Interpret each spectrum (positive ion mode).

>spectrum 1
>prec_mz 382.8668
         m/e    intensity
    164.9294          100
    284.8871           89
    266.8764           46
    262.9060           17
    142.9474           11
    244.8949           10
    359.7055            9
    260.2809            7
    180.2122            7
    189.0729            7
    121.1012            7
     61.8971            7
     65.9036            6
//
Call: Reads as inorganic or metal-containing ion.

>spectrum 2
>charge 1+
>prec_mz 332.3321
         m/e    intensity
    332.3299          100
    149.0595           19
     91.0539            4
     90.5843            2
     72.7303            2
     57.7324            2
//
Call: The ion is C23H42N+. A better scan would help confirm this.

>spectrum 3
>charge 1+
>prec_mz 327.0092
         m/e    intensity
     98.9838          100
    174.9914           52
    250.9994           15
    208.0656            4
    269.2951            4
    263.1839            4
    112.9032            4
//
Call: Ion formula probably C9H19Cl3O4P+.
Structure candidates for C9H18Cl3O4P [M+H]+, most likely first: Tris(2-chloropropyl) phosphate, CC(Cl)COP(=O)(OCC(C)Cl)OCC(C)Cl (0.39); Tris(1-chloro-2-propyl)phosphate, CC(CCl)OP(=O)(OC(C)CCl)OC(C)CCl (0.17); bis(1-chloropropan-2-yl) 2-chloropropyl phosphate, CC(Cl)COP(=O)(OC(C)CCl)OC(C)CCl (0.06); 1-chloropropan-2-yl bis(2-chloropropyl) phosphate, CC(Cl)COP(=O)(OCC(C)Cl)OC(C)CCl (0.04); Tris(3-chloropropyl) phosphate, O=P(OCCCCl)(OCCCCl)OCCCCl (0.04); not listed (0.30)

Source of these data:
Organism: Homo sapiens
MS platform: Thermo Q Exactive Orbitrap
Material: prostate cancer cells
Extract: butanol-methanol 1:1
Strain: CWR22res
Genotype: THEM6 overexpression
This injection: condition: CWR22res_T6_OE; chromatography: Reversed phase; Acquity CSH C18 (100 x 2.1mm, 1.7um)
Data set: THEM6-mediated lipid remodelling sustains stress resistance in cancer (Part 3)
